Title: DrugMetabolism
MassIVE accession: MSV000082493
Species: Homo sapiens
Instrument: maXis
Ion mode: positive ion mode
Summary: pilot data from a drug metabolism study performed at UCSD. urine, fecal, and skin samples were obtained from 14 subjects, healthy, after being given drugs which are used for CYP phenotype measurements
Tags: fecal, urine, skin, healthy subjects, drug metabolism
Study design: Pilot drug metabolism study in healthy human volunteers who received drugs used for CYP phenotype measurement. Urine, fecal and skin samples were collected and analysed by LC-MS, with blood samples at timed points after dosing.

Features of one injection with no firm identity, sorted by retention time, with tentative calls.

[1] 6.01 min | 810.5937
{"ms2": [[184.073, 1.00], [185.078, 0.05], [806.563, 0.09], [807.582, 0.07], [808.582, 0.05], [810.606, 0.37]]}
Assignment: Likely formula C46H84NO8P ([M+H]+, ion C46H85NO8P+). Likely class: Glycerophospholipids. This scan alone may not settle the call. (p = 0.89)

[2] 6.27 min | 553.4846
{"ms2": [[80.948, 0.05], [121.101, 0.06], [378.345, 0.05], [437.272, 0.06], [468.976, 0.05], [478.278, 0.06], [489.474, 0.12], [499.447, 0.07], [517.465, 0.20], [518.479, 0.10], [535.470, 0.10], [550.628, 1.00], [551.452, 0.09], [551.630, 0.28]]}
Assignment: Precursor loses H2O to 535.470, 2 H2O to 517.465. Small ions: 121.101 C9H13+.

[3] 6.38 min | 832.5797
{"ms2": [[147.984, 0.08], [184.071, 0.97, "C5H15NO4P+"], [185.077, 0.10], [232.918, 0.11], [294.952, 0.10], [385.279, 0.09], [495.403, 0.08, "C30H55O5+"], [627.528, 0.13], [649.512, 0.31], [650.522, 0.19], [750.539, 0.10, "C43H77NO7P+ (C5H6O lost)"], [773.507, 0.42, "C45H74O8P+ (C3H9N lost)"], [829.617, 0.09], [832.587, 1.00, "C48H83NO8P+ precursor"]]}
Assignment: A weak lead: PC 40:7, C48H82NO8P, [M+H]+. This scan alone may not settle the call. (p = 0.69)

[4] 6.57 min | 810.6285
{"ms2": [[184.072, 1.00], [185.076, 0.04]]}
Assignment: Tentative composition C47H87NO7P+. What was isolated is the M+2 isotope of that ion. (p = 0.63)

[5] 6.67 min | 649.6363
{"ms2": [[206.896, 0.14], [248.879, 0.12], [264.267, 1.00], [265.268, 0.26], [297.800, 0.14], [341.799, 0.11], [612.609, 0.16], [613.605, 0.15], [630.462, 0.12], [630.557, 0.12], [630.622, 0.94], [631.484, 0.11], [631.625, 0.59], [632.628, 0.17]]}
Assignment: Precursor loses H2O to 631.625.

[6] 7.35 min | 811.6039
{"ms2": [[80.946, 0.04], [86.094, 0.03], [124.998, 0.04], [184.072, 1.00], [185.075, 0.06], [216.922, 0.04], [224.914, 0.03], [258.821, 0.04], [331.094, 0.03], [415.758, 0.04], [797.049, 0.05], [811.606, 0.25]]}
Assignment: Probably PC 38:4, C46H84NO8P, as [M+H]+. What was isolated is the M+1 isotope of that ion. (p = 0.85)

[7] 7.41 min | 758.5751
{"ms2": [[86.098, 0.12], [125.002, 0.14], [184.072, 1.00, "C5H15NO4P+"], [196.867, 0.07], [226.949, 0.19], [286.905, 0.09], [353.784, 0.08], [397.804, 0.07], [410.852, 0.08], [485.787, 0.07], [522.818, 0.08], [550.698, 0.09], [585.451, 0.08, "C30H66O8P+ (C12H15N lost)"], [758.566, 0.16, "C42H81NO8P+ precursor"]]}
Assignment: Likely formula C42H80NO8P ([M+H]+, ion C42H81NO8P+). Likely class: Glycerophospholipids. (p = 0.75)

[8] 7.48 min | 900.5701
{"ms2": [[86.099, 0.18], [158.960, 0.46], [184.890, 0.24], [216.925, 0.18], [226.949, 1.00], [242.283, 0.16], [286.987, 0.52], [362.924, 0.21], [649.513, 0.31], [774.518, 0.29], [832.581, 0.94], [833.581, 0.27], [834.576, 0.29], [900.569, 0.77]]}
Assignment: Tentative composition C49H84NNaO10P+. Another ion of the same compound would help confirm this.
